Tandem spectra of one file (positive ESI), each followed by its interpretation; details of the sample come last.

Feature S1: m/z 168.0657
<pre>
53.039 | 19 C4H5+ (C4H5NO3 lost),
55.056 | 100 C4H7+ (C4H3NO3 lost),
63.022 | 9 C5H3+ (C3H7NO3 lost),
64.028 | 11,
72.045 | 17 C3H6NO+ (C5H4O2 lost),
74.012 | 5,
76.031 | 33,
86.014 | 22,
88.017 | 17,
113.040 | 6,
114.045 | 10,
115.053 | 21,
140.051 | 17,
141.058 | 14
</pre>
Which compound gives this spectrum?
Likely formula C8H9NO3 ([M+H]+, ion C8H10NO3+). This scan alone may not settle the call. (p = 0.84). tR 93 s.

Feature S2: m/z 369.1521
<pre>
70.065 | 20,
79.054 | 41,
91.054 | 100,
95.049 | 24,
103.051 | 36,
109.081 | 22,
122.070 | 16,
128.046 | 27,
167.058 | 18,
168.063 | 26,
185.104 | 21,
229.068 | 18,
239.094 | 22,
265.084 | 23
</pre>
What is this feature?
Fragments with one fitting formula: 91.054 C7H7+, 70.065 C4H8N+. No confident formula. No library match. tR 97 s.

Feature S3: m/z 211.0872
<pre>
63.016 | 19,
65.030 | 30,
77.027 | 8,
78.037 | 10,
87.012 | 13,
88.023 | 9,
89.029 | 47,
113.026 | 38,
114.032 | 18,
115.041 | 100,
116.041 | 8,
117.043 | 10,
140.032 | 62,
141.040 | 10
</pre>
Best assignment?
Tentative composition C13H11N2O+. This scan alone may not settle the call. Much of the strong signal is not assigned to this ion. tR 113 s.

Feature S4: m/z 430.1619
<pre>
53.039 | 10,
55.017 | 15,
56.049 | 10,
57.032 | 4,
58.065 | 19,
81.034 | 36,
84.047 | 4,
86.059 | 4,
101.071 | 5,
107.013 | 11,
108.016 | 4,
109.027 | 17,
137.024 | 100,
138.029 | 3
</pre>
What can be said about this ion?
Fragments with one fitting formula: 101.071 C4H9N2O+, 58.065 C3H8N+, 56.049 C3H6N+, 55.017 C3H3O+, 53.039 C4H5+. No confident formula. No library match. tR 102 s.

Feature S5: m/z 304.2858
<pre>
55.055 | 4,
56.049 | 100 C3H6N+,
57.070 | 12 C4H9+,
58.065 | 33 C3H8N+,
74.058 | 4,
78.031 | 7,
82.061 | 15,
88.076 | 65 C4H10NO+,
89.077 | 9,
118.083 | 8,
166.198 | 14,
207.083 | 6
</pre>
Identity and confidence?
Likely formula C17H37NO3 ([M+H]+, ion C17H38NO3+). (p = 0.74). tR 125 s.
Structure candidates for C17H37NO3 [M+H]+, most likely first: N,N-bis(2-hydroxyethyl)tridecan-1-amine oxide, CCCCCCCCCCCCC[N+]([O-])(CCO)CCO, p=0.12 | CCCCCCCCCCCC[N+]([O-])(CCO)CCCO (in silico), p=0.03 | other, p=0.85

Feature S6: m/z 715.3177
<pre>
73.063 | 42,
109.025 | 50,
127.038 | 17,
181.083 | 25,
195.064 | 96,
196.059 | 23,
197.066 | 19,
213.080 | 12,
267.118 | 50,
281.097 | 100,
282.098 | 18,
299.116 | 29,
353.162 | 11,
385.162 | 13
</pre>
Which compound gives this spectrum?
No confident formula. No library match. tR 123 s.

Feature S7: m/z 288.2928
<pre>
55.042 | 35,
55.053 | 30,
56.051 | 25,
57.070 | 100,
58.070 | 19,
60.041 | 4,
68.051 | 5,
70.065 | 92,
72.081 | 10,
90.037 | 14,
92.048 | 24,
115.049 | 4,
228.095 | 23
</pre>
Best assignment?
Fragments with one fitting formula: 72.081 C4H10N+, 70.065 C4H8N+, 57.070 C4H9+, 55.053 C4H7+. No confident formula. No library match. tR 124 s.

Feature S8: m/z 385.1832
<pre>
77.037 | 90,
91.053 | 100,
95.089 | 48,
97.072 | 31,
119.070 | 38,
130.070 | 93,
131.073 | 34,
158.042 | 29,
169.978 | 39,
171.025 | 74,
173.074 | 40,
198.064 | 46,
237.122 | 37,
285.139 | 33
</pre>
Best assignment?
Fragments with one fitting formula: 119.070 C5H11O3+. No confident formula. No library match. tR 98 s.

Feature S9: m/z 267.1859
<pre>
63.025 | 27,
77.037 | 100 C6H5+ (C12H18N2 lost),
89.036 | 20,
103.053 | 28 C8H7+ (C10H16N2 lost),
115.052 | 19 C9H7+ (C9H16N2 lost),
128.050 | 48 C9H6N+ (C9H17N lost),
129.066 | 19,
139.054 | 82 C11H7+ (C7H16N2 lost),
140.048 | 39 C10H6N+ (C8H17N lost),
140.063 | 25,
152.061 | 20,
165.055 | 23,
167.071 | 28,
181.078 | 34
</pre>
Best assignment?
Composition C18H23N2+; not identified further. This scan alone may not settle the call. (p = 0.96). tR 103 s.

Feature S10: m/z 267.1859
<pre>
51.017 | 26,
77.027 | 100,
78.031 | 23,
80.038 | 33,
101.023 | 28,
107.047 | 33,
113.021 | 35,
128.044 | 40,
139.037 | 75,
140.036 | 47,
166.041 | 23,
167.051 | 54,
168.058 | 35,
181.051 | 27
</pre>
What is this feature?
Tentative composition C18H23N2+. This scan alone may not settle the call. Much of the strong signal is not assigned to this ion. tR 103 s.

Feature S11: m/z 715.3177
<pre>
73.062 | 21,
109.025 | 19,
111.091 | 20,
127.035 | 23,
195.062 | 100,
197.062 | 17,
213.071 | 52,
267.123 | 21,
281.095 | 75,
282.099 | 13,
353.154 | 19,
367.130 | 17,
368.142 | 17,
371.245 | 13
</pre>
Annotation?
No confident formula. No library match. tR 124 s.

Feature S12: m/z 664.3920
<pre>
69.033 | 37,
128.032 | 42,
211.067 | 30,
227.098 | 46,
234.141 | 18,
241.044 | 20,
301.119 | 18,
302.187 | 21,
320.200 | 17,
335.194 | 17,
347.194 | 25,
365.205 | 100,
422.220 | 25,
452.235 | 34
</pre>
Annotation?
No confident formula. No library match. tR 131 s.

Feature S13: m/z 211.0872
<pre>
65.039 | 36 C5H5+ (C8H6N2O lost),
66.041 | 12,
75.024 | 5,
77.037 | 14 C6H5+ (C7H6N2O lost),
88.030 | 8,
89.039 | 47 C7H5+ (C6H6N2O lost),
90.043 | 13,
113.038 | 29 C9H5+ (C4H6N2O lost),
114.044 | 19,
115.055 | 100 C9H7+ (C4H4N2O lost),
116.056 | 20,
140.048 | 32 C10H6N+ (C3H5NO lost),
141.052 | 10,
166.047 | 6
</pre>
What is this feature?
Likely formula C13H10N2O ([M+H]+, ion C13H11N2O+). (p = 0.86). tR 114 s.

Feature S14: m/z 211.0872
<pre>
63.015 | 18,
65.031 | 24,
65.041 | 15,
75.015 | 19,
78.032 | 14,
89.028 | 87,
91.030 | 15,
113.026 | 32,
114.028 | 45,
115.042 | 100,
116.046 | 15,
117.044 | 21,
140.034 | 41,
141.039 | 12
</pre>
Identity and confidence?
Tentative composition C13H11N2O+. This scan alone may not settle the call. Much of the strong signal is not assigned to this ion. tR 115 s.

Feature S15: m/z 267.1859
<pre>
65.040 | 44 C5H5+,
107.056 | 36,
113.040 | 27,
116.048 | 21 C8H6N+ (C10H17N lost),
117.056 | 27,
128.062 | 28,
129.067 | 26,
139.053 | 100 C11H7+ (C7H16N2 lost),
140.048 | 61 C10H6N+ (C8H17N lost),
154.066 | 57,
166.067 | 43,
167.082 | 28,
181.074 | 31 C12H9N2+ (C6H14 lost),
182.082 | 29
</pre>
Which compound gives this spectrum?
Likely formula C18H22N2 ([M+H]+, ion C18H23N2+). This scan alone may not settle the call. (p = 0.72). tR 103 s.

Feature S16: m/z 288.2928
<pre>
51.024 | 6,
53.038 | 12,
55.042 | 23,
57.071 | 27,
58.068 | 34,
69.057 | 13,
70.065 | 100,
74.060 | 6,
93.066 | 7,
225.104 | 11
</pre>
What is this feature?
Fragments with one fitting formula: 74.060 C3H8NO+, 70.065 C4H8N+, 57.071 C4H9+, 51.024 C4H3+. No confident formula. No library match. tR 123 s.

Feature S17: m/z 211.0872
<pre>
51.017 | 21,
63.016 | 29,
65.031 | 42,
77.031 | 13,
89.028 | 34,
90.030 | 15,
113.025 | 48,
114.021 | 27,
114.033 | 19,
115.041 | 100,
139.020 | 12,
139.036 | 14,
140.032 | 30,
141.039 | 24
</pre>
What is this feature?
Tentative composition C13H11N2O+. This scan alone may not settle the call. Much of the strong signal is not assigned to this ion. tR 115 s.

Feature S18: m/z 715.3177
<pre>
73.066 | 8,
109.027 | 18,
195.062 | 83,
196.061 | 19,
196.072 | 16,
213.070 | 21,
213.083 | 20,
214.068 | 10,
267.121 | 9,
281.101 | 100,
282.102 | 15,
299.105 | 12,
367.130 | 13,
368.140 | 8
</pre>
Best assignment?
Fragments with one fitting formula: 73.066 C4H9O+. No confident formula. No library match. tR 123 s.

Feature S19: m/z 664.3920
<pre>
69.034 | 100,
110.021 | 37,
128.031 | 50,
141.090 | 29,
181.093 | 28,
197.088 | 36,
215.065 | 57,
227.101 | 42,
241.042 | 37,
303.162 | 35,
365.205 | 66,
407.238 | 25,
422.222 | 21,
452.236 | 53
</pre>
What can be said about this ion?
No confident formula. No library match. tR 130 s.

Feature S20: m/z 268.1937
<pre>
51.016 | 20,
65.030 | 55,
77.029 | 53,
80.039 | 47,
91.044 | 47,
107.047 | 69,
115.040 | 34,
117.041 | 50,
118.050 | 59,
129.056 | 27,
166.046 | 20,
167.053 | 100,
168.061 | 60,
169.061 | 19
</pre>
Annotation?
No confident formula. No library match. tR 111 s.

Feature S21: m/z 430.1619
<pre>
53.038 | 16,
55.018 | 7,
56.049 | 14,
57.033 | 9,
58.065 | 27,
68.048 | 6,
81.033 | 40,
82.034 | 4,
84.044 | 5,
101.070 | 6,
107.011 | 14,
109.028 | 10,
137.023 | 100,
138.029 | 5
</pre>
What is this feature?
Fragments with one fitting formula: 101.070 C4H9N2O+, 84.044 C4H6NO+, 58.065 C3H8N+, 57.033 C3H5O+, 56.049 C3H6N+, 55.018 C3H3O+. Tentative formulas, best first: C18H28N3O7S+ 0.10. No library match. tR 103 s.

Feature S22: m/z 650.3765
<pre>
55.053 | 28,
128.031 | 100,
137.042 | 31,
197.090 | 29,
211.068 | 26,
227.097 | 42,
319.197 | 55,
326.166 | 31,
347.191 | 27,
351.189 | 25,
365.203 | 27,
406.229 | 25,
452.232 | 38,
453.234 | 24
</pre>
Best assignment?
Fragments with one fitting formula: 55.053 C4H7+. No confident formula. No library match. tR 126 s.

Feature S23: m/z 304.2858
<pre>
56.048 | 78 C3H6N+,
57.069 | 100 C4H9+,
58.062 | 19,
73.050 | 7,
74.060 | 41 C3H8NO+,
88.076 | 53 C4H10NO+,
89.077 | 11,
130.061 | 23,
171.048 | 20,
171.094 | 5,
260.236 | 8
</pre>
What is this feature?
Likely formula C17H37NO3 ([M+H]+, ion C17H38NO3+). (p = 0.75). tR 124 s.
Structure candidates for C17H37NO3 [M+H]+, most likely first: N,N-bis(2-hydroxyethyl)tridecan-1-amine oxide, CCCCCCCCCCCCC[N+]([O-])(CCO)CCO, p=0.12 | CCCCCCCCCCCC[N+]([O-])(CCO)CCCO (in silico), p=0.03 | other, p=0.85

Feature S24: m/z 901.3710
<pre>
83.082 | 4,
195.063 | 50,
196.063 | 6,
213.071 | 9 C8H14NaO5+,
281.100 | 100,
282.103 | 9,
283.104 | 4,
299.107 | 11,
300.110 | 5,
367.134 | 39,
368.134 | 8,
369.135 | 5,
453.170 | 12,
454.175 | 5
</pre>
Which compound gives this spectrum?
Likely CC(O)CC(=O)OC(C)CC(=O)OC(C)CC(=O)OC(C)CC(=O)OC(C)CC(=O)OC(C)CC(=O)OC(C)CC(=O)OC(C)CC(=O)OC(C)CC(=O)OC(C)CC(=O)O (C40H62O21, [M+Na]+). Class: Carboxylic acids and derivatives. (p = 0.74). tR 130 s.
Structure candidates for C40H62O21 [M+Na]+, most likely first: CC(O)CC(=O)OC(C)CC(=O)OC(C)CC(=O)OC(C)CC(=O)OC(C)CC(=O)OC(C)CC(=O)OC(C)CC(=O)OC(C)CC(=O)OC(C)CC(=O)OC(C)CC(=O)O, p=0.74 | other, p=0.26

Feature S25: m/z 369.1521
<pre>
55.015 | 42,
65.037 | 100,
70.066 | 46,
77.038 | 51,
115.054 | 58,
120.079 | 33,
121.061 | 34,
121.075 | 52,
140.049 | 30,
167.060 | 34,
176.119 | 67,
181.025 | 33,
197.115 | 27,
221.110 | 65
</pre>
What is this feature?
Fragments with one fitting formula: 115.054 C9H7+, 70.066 C4H8N+. No confident formula. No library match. tR 98 s.

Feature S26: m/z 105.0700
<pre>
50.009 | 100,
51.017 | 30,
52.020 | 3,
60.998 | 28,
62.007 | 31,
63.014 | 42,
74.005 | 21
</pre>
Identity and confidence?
Composition C8H9+; not identified further. Much of the strong signal is not assigned to this ion. tR 115 s.

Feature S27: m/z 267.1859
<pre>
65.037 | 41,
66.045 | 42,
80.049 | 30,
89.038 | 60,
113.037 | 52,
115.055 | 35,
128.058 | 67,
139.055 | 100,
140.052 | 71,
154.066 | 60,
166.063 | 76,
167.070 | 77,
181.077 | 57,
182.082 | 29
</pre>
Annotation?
Probably not a sample metabolite as such: calcium adduct ion, CaC14H29NO+. (p = 0.55). tR 102 s.

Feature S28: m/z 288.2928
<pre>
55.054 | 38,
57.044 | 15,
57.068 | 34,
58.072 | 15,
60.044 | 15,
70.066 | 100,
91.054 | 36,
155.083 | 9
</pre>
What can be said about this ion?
Fragments with one fitting formula: 70.066 C4H8N+, 60.044 C2H6NO+, 57.068 C4H9+, 57.044 C2H5N2+, 55.054 C4H7+. No confident formula. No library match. tR 125 s.

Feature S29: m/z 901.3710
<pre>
195.063 | 100 C8H12NaO4+,
196.065 | 11,
213.073 | 10,
281.098 | 83,
282.101 | 16,
299.110 | 17,
300.107 | 5,
367.134 | 52,
368.137 | 11,
385.137 | 12,
453.177 | 17,
471.190 | 6,
539.210 | 9,
540.197 | 4
</pre>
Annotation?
Likely CC(O)CC(=O)OC(C)CC(=O)OC(C)CC(=O)OC(C)CC(=O)OC(C)CC(=O)OC(C)CC(=O)OC(C)CC(=O)OC(C)CC(=O)OC(C)CC(=O)OC(C)CC(=O)O (C40H62O21, [M+Na]+). Class: Carboxylic acids and derivatives. (p = 0.74). tR 130 s.
Structure candidates for C40H62O21 [M+Na]+, most likely first: CC(O)CC(=O)OC(C)CC(=O)OC(C)CC(=O)OC(C)CC(=O)OC(C)CC(=O)OC(C)CC(=O)OC(C)CC(=O)OC(C)CC(=O)OC(C)CC(=O)OC(C)CC(=O)O, p=0.74 | other, p=0.26

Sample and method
Sample origin: Antarctic bacteria
Instrument: Agilent QTOF
Medium: YES
Data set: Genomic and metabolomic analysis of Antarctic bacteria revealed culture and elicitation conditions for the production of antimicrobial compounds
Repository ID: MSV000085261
